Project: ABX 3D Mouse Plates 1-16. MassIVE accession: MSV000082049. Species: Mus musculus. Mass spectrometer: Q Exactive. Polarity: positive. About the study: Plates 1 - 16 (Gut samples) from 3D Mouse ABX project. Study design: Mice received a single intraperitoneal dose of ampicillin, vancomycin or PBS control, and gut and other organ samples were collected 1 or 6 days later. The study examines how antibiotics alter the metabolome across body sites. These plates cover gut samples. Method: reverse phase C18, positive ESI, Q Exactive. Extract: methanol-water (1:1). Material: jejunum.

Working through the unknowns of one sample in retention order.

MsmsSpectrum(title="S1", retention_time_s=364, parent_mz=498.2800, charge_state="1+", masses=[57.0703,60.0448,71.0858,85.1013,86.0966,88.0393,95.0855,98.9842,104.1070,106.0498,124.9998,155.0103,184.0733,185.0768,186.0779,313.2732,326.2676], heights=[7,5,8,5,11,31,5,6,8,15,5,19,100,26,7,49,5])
Tentatively the lipid LPS 16:0 (C22H44NO9P, [M+H]+). A better scan would help confirm this.

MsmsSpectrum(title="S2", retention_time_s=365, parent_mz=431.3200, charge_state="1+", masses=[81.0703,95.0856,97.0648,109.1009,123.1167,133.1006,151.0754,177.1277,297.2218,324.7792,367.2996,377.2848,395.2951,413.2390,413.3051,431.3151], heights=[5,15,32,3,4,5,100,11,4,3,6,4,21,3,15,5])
Small ions: 133.1006 C10H13+, 97.0648 C6H9O+, 95.0856 C7H11+.

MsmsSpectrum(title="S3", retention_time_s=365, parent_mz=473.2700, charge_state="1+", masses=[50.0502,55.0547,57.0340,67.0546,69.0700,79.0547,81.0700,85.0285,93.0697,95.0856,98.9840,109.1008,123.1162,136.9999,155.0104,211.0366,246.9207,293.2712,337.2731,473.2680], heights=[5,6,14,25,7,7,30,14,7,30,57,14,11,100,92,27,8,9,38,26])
Small ions: 123.1162 C9H15+, 109.1008 C8H13+, 95.0856 C7H11+, 93.0697 C7H9+, 85.0285 C4H5O2+, 81.0700 C6H9+, 67.0546 C5H7+, 57.0340 C3H5O+.

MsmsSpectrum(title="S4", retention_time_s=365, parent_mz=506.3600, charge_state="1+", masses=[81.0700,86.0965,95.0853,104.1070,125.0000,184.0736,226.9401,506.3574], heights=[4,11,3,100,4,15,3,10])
Probably LPC O-18:2, C26H52NO6P, as [M+H]+.

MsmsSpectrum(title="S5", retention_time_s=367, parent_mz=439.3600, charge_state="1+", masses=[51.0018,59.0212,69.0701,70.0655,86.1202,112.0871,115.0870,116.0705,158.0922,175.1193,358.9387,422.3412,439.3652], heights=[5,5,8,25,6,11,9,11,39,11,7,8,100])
Small ions: 158.0922 C6H12N3O2+, 116.0705 C5H10NO2+, 115.0870 C5H11N2O+, 70.0655 C4H8N+, 69.0701 C5H9+. Often a marker: 70.0655 (proline immonium); isomers are possible.

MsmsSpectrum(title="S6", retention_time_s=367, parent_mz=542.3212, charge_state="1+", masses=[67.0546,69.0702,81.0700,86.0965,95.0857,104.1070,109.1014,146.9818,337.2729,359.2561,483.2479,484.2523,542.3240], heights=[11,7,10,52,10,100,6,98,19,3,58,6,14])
Precursor loses C3H9N to 483.2479. C26H50NNaO7P+; most likely C26H50NO7P as [M+Na]+. No structure assigned. Class: Glycerophospholipids.

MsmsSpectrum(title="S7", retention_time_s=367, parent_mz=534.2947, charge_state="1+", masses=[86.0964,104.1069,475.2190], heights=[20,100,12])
Probably LPC 16:0, C24H50NO7P, as [M+K]+.

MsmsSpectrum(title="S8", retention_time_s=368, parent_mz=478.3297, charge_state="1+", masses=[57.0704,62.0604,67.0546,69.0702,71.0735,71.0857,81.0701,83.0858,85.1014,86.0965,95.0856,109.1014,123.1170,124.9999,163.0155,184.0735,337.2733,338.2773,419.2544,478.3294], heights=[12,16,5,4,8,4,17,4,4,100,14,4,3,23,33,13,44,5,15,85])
Probably LPC 16:0, C24H50NO7P, as [M+H-H2O]+.
